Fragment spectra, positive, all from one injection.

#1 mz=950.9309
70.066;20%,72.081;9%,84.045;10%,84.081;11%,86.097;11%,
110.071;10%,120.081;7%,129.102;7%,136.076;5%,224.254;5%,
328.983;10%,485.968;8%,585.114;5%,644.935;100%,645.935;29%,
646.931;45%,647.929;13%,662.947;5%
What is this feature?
Fragments with one fitting formula: 120.081 C8H10N+, 110.071 C5H8N3+, 86.097 C5H12N+, 84.081 C5H10N+, 84.045 C4H6NO+, 72.081 C4H10N+, 70.066 C4H8N+. No formula scored well. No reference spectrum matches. Observed at 124 s.

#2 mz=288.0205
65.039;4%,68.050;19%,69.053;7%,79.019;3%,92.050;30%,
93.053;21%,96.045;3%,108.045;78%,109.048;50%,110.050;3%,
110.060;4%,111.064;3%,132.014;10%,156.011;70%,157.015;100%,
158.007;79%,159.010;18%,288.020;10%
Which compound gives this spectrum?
Ion formula C10H11ClN3O3S+; adduct and structure open. Observed at 124 s.
Peaks: 288.020 C10H11ClN3O3S+ (precursor); 156.011 C6H6NO2S+; 110.060 C6H8NO+; 108.045 C6H6NO+; 92.050 C6H6N+; 68.050 C4H6N+

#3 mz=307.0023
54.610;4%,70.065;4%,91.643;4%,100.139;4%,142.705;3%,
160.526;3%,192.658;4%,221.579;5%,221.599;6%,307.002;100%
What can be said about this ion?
Ion formula C10H9ClN4NaO2S+; adduct and structure open. This ion alone may not settle the call. Observed at 123 s.

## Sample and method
Mass spectrometer: Q Exactive HF
Preparation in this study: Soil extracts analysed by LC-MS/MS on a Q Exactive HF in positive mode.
Run type: pooled QC
Data set: Tuebingen Forest Soil Meta-Metabolome
MassIVE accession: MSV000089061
